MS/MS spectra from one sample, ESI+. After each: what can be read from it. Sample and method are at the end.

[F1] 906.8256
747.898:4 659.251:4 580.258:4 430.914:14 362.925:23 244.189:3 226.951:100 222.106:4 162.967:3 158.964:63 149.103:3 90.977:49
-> Likely salt cluster ion: C13H13O26Na14+. This scan alone may not settle the call. (p = 0.88). Elutes at 619 s.

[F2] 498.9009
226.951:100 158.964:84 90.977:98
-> Likely salt cluster ion: C7H3O10F6Na6+. (p = 0.96). Elutes at 620 s.

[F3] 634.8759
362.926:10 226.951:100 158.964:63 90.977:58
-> Likely inorganic or metal-containing ion. (p = 0.80). Elutes at 620 s.

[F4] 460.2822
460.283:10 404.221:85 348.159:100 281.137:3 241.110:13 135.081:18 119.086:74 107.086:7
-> Mass differences fit C4H8 to 404.221. Candidate ion formulas, none certain: C23H43NO6P+, score 0.60. The first would be C23H42NO6P as [M+H]+. If C23H43NO6P+: assigned ions: 404.221 C19H35NO6P+, 348.159 C15H27NO6P+, 135.081 C9H11O+, 119.086 C9H11+, 107.086 C8H11+. Elutes at 621 s.

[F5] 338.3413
338.341:100[C22H44NO+ (precursor)] 321.315:46 303.305:32[C22H39+ (loss of H2O + NH3)] 149.133:26[C11H17+] 135.117:35[C10H15+] 121.101:40[C9H13+] 111.117:25[C8H15+] 109.101:29[C8H13+] 97.102:67[C7H13+] 97.065:20[C6H9O+] 95.086:51[C7H11+] 93.070:20[C7H9+] 83.086:68[C6H11+] 81.070:38[C6H9+]
-> C22H44NO+; most likely C22H43NO as [M+H]+. No structure assigned. (p = 0.97). Elutes at 622 s.

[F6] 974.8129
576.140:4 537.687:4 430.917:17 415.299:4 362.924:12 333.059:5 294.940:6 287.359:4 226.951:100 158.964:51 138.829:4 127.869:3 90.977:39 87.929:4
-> Likely salt cluster ion: C14H10O24F6Na13+. (p = 0.88). Elutes at 623 s.

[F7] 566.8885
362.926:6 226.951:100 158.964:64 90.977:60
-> Likely inorganic or metal-containing ion. (p = 0.80). Elutes at 623 s.

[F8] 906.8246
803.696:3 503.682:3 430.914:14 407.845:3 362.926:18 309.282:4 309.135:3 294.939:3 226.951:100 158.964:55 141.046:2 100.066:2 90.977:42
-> Likely salt cluster ion: C13H13O26Na14+. This scan alone may not settle the call. (p = 0.88). Elutes at 624 s.

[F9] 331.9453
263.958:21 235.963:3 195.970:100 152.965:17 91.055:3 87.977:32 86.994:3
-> Likely inorganic or metal-containing ion. (p = 0.80). Elutes at 624 s.

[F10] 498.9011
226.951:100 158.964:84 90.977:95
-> Likely salt cluster ion: C7H3O10F6Na6+. (p = 0.96). Elutes at 625 s.

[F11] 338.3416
338.342:100[C22H44NO+ (precursor)] 321.315:47 303.304:34[C22H39+ (loss of H2O + NH3)] 149.132:24[C11H17+] 135.117:34[C10H15+] 121.102:24[C9H13+] 114.091:18[C6H12NO+] 111.117:21[C8H15+] 109.101:22[C8H13+] 107.086:15[C8H11+] 97.102:46[C7H13+] 95.086:36[C7H11+] 83.086:54[C6H11+] 81.070:43[C6H9+]
-> C22H44NO+; most likely C22H43NO as [M+H]+. No structure assigned. (p = 0.97). Elutes at 627 s.

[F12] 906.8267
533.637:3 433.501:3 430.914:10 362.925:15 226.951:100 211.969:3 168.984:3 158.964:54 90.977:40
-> Likely salt cluster ion: C13H13O26Na14+. This scan alone may not settle the call. (p = 0.88). Elutes at 628 s.

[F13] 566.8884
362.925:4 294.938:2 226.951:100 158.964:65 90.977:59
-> Likely inorganic or metal-containing ion. (p = 0.80). Elutes at 628 s.

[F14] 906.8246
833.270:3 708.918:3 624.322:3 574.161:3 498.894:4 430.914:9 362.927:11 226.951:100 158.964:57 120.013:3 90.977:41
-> Likely salt cluster ion: C13H13O26Na14+. This scan alone may not settle the call. (p = 0.88). Elutes at 629 s.

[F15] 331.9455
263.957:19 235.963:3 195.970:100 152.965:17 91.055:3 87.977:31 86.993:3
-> Likely inorganic or metal-containing ion. (p = 0.80). Elutes at 629 s.

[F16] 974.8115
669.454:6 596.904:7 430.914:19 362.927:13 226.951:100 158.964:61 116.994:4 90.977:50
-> Likely salt cluster ion: C14H10O24F6Na13+. (p = 0.88). Elutes at 630 s.

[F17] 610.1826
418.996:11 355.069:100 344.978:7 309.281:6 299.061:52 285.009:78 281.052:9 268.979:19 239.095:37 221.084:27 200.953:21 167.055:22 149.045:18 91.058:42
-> Likely siloxane background ion. (p = 0.95). Elutes at 630 s.

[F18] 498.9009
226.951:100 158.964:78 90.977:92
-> Likely salt cluster ion: C7H3O10F6Na6+. (p = 0.96). Elutes at 631 s.

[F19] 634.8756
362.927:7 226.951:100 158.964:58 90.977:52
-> Likely inorganic or metal-containing ion. (p = 0.80). Elutes at 631 s.

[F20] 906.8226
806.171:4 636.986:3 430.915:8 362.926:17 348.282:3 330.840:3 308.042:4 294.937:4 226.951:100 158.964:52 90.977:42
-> Likely salt cluster ion: C13H13O26Na14+. This scan alone may not settle the call. (p = 0.81). Elutes at 632 s.

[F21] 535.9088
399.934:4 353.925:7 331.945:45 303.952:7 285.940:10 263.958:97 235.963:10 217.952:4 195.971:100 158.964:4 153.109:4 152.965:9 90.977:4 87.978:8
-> Likely inorganic or metal-containing ion. (p = 0.80). Elutes at 632 s.

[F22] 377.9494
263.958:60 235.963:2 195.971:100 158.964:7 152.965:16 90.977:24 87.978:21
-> Likely inorganic or metal-containing ion. (p = 0.80). Elutes at 632 s.

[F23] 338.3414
338.341:100[C22H44NO+ (precursor)] 321.315:50 303.304:46 149.132:32[C11H17+] 135.117:45[C10H15+] 121.101:37[C9H13+] 114.091:24[C6H12NO+] 111.117:33[C8H15+] 109.101:36[C8H13+] 107.086:24[C8H11+] 97.102:73[C7H13+] 95.086:56[C7H11+] 83.086:73[C6H11+] 81.070:54[C6H9+]
-> C22H44NO+; most likely C22H43NO as [M+H]+. No structure assigned. (p = 0.98). Elutes at 632 s.

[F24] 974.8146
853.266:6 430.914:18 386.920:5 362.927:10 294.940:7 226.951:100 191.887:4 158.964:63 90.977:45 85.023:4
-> Likely salt cluster ion: C14H10O24F6Na13+. (p = 0.88). Elutes at 633 s.

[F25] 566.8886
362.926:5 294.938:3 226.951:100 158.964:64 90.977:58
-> Likely inorganic or metal-containing ion. (p = 0.80). Elutes at 634 s.

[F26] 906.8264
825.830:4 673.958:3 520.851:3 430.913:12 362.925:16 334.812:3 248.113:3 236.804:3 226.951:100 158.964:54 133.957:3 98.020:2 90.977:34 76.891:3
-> Likely salt cluster ion: C13H13O26Na14+. This scan alone may not settle the call. (p = 0.88). Elutes at 635 s.

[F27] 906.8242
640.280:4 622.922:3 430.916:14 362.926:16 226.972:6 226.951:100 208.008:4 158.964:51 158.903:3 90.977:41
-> Likely salt cluster ion: C13H13O26Na14+. This scan alone may not settle the call. (p = 0.88). Elutes at 635 s.

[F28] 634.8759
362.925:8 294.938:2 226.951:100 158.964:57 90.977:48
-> Likely inorganic or metal-containing ion. (p = 0.80). Elutes at 636 s.

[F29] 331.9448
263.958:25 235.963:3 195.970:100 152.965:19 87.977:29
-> Likely inorganic or metal-containing ion. (p = 0.80). Elutes at 637 s.

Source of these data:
Mass spectrometer: Q Exactive
Method: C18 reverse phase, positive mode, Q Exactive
Run type: pooled QC
Dataset: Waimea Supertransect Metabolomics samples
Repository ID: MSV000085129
